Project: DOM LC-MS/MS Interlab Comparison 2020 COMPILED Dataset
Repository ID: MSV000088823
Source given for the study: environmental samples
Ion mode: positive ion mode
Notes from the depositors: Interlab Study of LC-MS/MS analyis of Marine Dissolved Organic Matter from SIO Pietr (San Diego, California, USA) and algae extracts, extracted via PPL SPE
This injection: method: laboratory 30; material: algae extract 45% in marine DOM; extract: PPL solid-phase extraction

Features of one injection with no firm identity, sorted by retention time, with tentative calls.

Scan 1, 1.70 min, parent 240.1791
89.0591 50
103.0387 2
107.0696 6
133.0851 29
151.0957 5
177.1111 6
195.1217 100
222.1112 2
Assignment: [M+NH4]+ of C10H22O5, probably 3,6,9,12-Tetraoxatetradecan-1-ol, CCOCCOCCOCCOCCO. Likely class: Organooxygen compounds. (p = 0.73).
Chance of each structure for C10H22O5 [M+NH4]+: 3,6,9,12-Tetraoxatetradecan-1-ol, CCOCCOCCOCCOCCO (0.73) | other (0.27)
Annotated peaks: m/z 89.0591 C4H9O2+ loss of C6H17NO3 | m/z 107.0696 C4H11O3+ (piece *OCCOCCO) | m/z 151.0957 C6H15O4+ (piece *OCCOCCOCCO) | m/z 177.1111 C8H17O4+ loss of C2H9NO | m/z 195.1217 C8H19O5+ loss of C2H7N

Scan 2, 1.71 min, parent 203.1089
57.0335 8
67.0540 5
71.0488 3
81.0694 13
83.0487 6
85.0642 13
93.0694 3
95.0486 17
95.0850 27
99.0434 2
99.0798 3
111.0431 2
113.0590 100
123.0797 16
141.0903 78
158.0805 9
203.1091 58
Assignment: Ion C10H19O2S+, likely [M]+ of C10H19O2S; structure open. (p = 0.86).
Annotated peaks: m/z 57.0335 C3H5O+ loss of C7H14OS | m/z 67.0540 C5H7+ loss of C5H12O2S | m/z 81.0694 C6H9+ loss of C4H10O2S | m/z 83.0487 C5H7O+ loss of C5H12OS | m/z 85.0642 C5H9O+ loss of C5H10OS | m/z 95.0486 C6H7O+ loss of C4H12OS | m/z 95.0850 C7H11+ loss of C3H8O2S | m/z 113.0590 C6H9O2+ loss of C4H10S | m/z 123.0797 C8H11O+ loss of C2H8OS | m/z 141.0903 C8H13O2+ loss of C2H6S | m/z 203.1091 C10H19O2S+ (precursor)

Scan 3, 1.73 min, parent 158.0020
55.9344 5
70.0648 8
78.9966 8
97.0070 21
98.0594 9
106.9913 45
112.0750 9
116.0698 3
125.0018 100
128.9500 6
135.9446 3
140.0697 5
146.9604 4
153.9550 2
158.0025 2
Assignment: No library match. No formula scored well.

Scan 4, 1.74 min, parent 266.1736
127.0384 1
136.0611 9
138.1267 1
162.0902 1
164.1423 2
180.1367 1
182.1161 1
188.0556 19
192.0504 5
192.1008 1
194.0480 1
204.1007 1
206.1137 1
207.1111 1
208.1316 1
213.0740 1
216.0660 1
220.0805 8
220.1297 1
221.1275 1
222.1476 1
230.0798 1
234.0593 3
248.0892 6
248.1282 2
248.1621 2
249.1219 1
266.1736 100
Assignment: Composition C15H24NO3+; not identified further. A better scan would help confirm this.

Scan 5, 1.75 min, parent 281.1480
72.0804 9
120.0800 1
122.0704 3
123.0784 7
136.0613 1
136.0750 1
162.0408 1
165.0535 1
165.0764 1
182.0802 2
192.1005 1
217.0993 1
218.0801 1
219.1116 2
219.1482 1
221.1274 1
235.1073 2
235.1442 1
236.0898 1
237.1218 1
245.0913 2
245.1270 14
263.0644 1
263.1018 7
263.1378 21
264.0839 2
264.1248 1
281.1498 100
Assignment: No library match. Ranked ion formulas (unconfirmed): C14H21N2O4+ (score 0.91, explains 49%). The first would be C14H20N2O4 as [M+H]+. If C14H21N2O4+: main product ions: 263.1378 C14H19N2O3+, 245.1270 C14H17N2O2+, 237.1218 C12H17N2O3+, 236.0898 C12H14NO4+, 235.1073 C12H15N2O3+, 221.1274 C12H17N2O2+, 219.1116 C12H15N2O2+, 218.0801 C12H12NO3+, 192.1005 C11H14NO2+, 182.0802 C9H12NO3+, 165.0535 C9H9O3+, 136.0750 C8H10NO+, 72.0804 C4H10N+. Precursor loses H2O to 263.1378, 2 H2O to 245.1270, C2H6O to 235.1073.

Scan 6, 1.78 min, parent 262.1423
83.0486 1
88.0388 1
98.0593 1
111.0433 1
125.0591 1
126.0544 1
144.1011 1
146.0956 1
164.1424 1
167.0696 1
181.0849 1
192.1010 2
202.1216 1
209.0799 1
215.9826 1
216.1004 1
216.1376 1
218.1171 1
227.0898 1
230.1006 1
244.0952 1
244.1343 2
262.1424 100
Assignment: Best ion formula, uncertain: C15H20NO3+. (p = 0.76).
Annotated peaks: m/z 83.0486 C5H7O+ loss of C10H13NO2 | m/z 88.0388 C3H6NO2+ loss of C12H14O | m/z 98.0593 C5H8NO+ loss of C10H12O2 | m/z 111.0433 C6H7O2+ loss of C9H13NO | m/z 125.0591 C7H9O2+ loss of C8H11NO | m/z 126.0544 C6H8NO2+ loss of C9H12O | m/z 144.1011 C7H14NO2+ loss of C8H6O | m/z 146.0956 C10H12N+ loss of C5H8O3 | m/z 164.1424 C11H18N+ loss of C4H2O3 | m/z 167.0696 C9H11O3+ loss of C6H9N | m/z 181.0849 C10H13O3+ loss of C5H7N | m/z 192.1010 C11H14NO2+ loss of C4H6O | m/z 202.1216 C13H16NO+ loss of C2H4O2 | m/z 216.1004 C13H14NO2+ loss of C2H6O | m/z 216.1376 C14H18NO+ loss of CH2O2 | m/z 218.1171 C13H16NO2+ loss of C2H4O | m/z 262.1424 C15H20NO3+ (precursor)

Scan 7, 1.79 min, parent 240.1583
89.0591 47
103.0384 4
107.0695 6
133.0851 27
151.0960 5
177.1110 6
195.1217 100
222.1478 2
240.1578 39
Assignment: Best ion formula, uncertain: C13H22NO3+. A better scan would help confirm this.

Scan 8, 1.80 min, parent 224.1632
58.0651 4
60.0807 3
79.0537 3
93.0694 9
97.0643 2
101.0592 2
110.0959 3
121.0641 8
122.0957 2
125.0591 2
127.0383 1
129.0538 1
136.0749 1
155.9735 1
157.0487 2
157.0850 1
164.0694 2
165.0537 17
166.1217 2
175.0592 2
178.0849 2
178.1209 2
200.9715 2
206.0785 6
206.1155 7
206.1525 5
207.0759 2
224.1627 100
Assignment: Best ion formula, uncertain: C13H22NO2+. A better scan would help confirm this. (p = 0.86).
Annotated peaks: m/z 58.0651 C3H8N+ loss of C10H14O2 | m/z 60.0807 C3H10N+ loss of C10H12O2 | m/z 79.0537 C6H7+ loss of C7H15NO2 | m/z 93.0694 C7H9+ loss of C6H13NO2 | m/z 97.0643 C6H9O+ loss of C7H13NO | m/z 101.0592 C5H9O2+ loss of C8H13N | m/z 110.0959 C7H12N+ loss of C6H10O2 | m/z 121.0641 C8H9O+ loss of C5H13NO | m/z 122.0957 C8H12N+ loss of C5H10O2 | m/z 125.0591 C7H9O2+ loss of C6H13N | m/z 136.0749 C8H10NO+ loss of C5H12O | m/z 166.1217 C10H16NO+ loss of C3H6O | m/z 178.1209 C11H16NO+ loss of C2H6O | m/z 206.1525 C13H20NO+ loss of H2O | m/z 224.1627 C13H22NO2+ (precursor)

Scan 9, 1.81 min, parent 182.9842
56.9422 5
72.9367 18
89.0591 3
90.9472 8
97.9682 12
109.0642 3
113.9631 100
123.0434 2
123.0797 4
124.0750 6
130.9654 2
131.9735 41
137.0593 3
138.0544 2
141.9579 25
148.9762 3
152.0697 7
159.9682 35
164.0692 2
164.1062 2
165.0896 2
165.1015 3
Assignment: Likely inorganic or metal-containing ion. (p = 0.80)

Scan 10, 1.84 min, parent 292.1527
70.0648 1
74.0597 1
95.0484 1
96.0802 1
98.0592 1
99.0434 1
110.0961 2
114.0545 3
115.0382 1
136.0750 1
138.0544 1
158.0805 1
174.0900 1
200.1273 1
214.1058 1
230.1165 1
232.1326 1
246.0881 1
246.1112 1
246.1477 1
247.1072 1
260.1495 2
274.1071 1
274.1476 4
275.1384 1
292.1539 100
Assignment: Best ion formula, uncertain: C16H22NO4+. (p = 0.82).
Annotated peaks: m/z 70.0648 C4H8N+ | m/z 74.0597 C3H8NO+ | m/z 95.0484 C6H7O+ loss of C10H15NO3 | m/z 96.0802 C6H10N+ loss of C10H12O4 | m/z 98.0592 C5H8NO+ loss of C11H14O3 | m/z 99.0434 C5H7O2+ loss of C11H15NO2 | m/z 110.0961 C7H12N+ loss of C9H10O4 | m/z 114.0545 C5H8NO2+ loss of C11H14O2 | m/z 115.0382 C5H7O3+ loss of C11H15NO | m/z 136.0750 C8H10NO+ loss of C8H12O3 | m/z 138.0544 C7H8NO2+ loss of C9H14O2 | m/z 158.0805 C7H12NO3+ loss of C9H10O | m/z 174.0900 C11H12NO+ loss of C5H10O3 | m/z 200.1273 C10H18NO3+ loss of C6H4O | m/z 214.1058 C10H16NO4+ loss of C6H6 | m/z 230.1165 C14H16NO2+ loss of C2H6O2 | m/z 232.1326 C14H18NO2+ loss of C2H4O2 | m/z 246.0881 C14H14O4+• | m/z 246.1112 C14H16NO3+ loss of C2H6O | m/z 246.1477 C15H20NO2+ loss of CH2O2 | m/z 292.1539 C16H22NO4+ (precursor)

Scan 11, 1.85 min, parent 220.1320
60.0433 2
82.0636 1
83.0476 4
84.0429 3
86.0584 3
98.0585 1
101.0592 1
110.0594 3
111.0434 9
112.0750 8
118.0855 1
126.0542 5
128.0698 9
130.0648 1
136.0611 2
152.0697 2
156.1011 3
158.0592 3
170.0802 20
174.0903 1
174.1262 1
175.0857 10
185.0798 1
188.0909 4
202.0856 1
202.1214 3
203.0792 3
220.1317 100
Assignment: Ion C13H18NO2+, likely [M+H]+ of C13H17NO2; structure open.

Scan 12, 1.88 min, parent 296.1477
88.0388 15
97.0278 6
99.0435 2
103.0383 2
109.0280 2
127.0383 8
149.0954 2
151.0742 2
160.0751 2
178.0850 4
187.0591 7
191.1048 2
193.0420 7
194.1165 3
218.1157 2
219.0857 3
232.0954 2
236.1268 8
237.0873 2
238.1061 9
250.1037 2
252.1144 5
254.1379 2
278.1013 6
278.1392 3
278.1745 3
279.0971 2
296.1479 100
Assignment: Ion C15H22NO5+, likely [M+H]+ of C15H21NO5; structure open. (p = 0.71).
Annotated peaks: m/z 88.0388 C3H6NO2+ | m/z 97.0278 C5H5O2+ loss of C10H17NO3 | m/z 99.0435 C5H7O2+ loss of C10H15NO3 | m/z 103.0383 C4H7O3+ loss of C11H15NO2 | m/z 109.0280 C6H5O2+ loss of C9H17NO3 | m/z 127.0383 C6H7O3+ loss of C9H15NO2 | m/z 149.0954 C10H13O+ loss of C5H9NO4 | m/z 151.0742 C9H11O2+ loss of C6H11NO3 | m/z 160.0751 C10H10NO+ loss of C5H12O4 | m/z 178.0850 C10H12NO2+ loss of C5H10O3 | m/z 187.0591 C8H11O5+ loss of C7H11N | m/z 191.1048 C12H15O2+ loss of C3H7NO3 | m/z 194.1165 C11H16NO2+ loss of C4H6O3 | m/z 218.1157 C13H16NO2+ loss of C2H6O3 | m/z 232.0954 C13H14NO3+ loss of C2H8O2 | m/z 236.1268 C13H18NO3+ loss of C2H4O2 | m/z 238.1061 C12H16NO4+ loss of C3H6O | m/z 254.1379 C13H20NO4+ loss of C2H2O | m/z 296.1479 C15H22NO5+ (precursor)

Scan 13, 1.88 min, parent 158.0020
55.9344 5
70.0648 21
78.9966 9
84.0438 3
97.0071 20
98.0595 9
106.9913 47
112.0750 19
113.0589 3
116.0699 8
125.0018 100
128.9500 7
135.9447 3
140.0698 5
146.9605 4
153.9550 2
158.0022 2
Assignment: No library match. No formula scored well.

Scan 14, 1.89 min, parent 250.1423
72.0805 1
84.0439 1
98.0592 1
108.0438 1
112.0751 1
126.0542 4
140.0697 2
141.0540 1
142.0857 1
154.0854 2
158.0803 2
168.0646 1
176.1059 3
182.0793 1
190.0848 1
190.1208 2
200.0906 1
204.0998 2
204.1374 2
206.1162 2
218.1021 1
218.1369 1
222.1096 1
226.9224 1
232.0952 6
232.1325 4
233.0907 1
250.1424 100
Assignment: Composition C14H20NO3+; not identified further. (p = 0.99).
Annotated peaks: m/z 72.0805 C4H10N+ loss of C10H10O3 | m/z 84.0439 C4H6NO+ loss of C10H14O2 | m/z 98.0592 C5H8NO+ loss of C9H12O2 | m/z 108.0438 C6H6NO+ loss of C8H14O2 | m/z 112.0751 C6H10NO+ loss of C8H10O2 | m/z 126.0542 C6H8NO2+ loss of C8H12O | m/z 140.0697 C7H10NO2+ loss of C7H10O | m/z 141.0540 C7H9O3+ loss of C7H11N | m/z 142.0857 C7H12NO2+ loss of C7H8O | m/z 154.0854 C8H12NO2+ loss of C6H8O | m/z 158.0803 C7H12NO3+ loss of C7H8 | m/z 168.0646 C8H10NO3+ loss of C6H10 | m/z 176.1059 C11H14NO+ loss of C3H6O2 | m/z 182.0793 C9H12NO3+ loss of C5H8 | m/z 190.0848 C11H12NO2+ loss of C3H8O | m/z 190.1208 C12H16NO+ loss of C2H4O2 | m/z 204.0998 C12H14NO2+ loss of C2H6O | m/z 204.1374 C13H18NO+ loss of CH2O2 | m/z 206.1162 C12H16NO2+ loss of C2H4O | m/z 232.1325 C14H18NO2+ loss of H2O | m/z 250.1424 C14H20NO3+ (precursor)

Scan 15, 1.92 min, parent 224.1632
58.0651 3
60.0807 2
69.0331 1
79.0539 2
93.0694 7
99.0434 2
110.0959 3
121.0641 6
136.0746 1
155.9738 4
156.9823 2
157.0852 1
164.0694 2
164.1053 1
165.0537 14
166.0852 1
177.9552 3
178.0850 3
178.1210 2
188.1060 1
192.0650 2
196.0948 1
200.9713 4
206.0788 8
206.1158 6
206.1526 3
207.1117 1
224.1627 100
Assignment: Best ion formula, uncertain: C13H22NO2+. A better scan would help confirm this.

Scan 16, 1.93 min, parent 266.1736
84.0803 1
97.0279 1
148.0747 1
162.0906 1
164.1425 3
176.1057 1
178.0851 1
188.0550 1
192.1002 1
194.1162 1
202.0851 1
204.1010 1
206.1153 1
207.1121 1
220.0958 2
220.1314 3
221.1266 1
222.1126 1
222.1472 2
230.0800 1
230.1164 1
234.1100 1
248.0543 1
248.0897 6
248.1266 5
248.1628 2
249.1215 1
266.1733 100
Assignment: Best ion formula, uncertain: C15H24NO3+.

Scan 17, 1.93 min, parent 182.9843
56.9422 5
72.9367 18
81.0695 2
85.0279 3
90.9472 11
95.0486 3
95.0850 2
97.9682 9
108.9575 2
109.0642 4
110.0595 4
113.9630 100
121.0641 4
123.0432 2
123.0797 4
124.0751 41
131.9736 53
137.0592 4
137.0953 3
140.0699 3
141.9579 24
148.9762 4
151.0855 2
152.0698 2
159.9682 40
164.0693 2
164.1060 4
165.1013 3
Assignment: Likely inorganic or metal-containing ion. (p = 0.80)

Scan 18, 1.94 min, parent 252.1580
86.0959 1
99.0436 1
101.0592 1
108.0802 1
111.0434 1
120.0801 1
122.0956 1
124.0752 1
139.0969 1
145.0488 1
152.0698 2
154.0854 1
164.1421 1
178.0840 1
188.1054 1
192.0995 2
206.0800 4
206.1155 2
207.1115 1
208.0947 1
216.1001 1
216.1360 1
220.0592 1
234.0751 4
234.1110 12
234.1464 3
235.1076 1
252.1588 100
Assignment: Best ion formula, uncertain: C14H22NO3+.

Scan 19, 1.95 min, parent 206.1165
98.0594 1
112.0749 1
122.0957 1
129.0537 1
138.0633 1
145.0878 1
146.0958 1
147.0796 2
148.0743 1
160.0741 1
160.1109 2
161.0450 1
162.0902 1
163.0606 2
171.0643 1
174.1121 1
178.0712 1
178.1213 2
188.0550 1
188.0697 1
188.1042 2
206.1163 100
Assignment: Best ion formula, uncertain: C12H16NO2+. (p = 0.72).
Annotated peaks: m/z 98.0594 C5H8NO+ loss of C7H8O | m/z 112.0749 C6H10NO+ loss of C6H6O | m/z 122.0957 C8H12N+ loss of C4H4O2 | m/z 145.0878 C10H11N+• | m/z 146.0958 C10H12N+ loss of C2H4O2 | m/z 147.0796 C10H11O+ loss of C2H5NO | m/z 148.0743 C9H10NO+ loss of C3H6O | m/z 160.0741 C10H10NO+ loss of C2H6O | m/z 160.1109 C11H14N+ loss of CH2O2 | m/z 162.0902 C10H12NO+ loss of C2H4O | m/z 178.1213 C11H16NO+ loss of CO | m/z 206.1163 C12H16NO2+ (precursor)
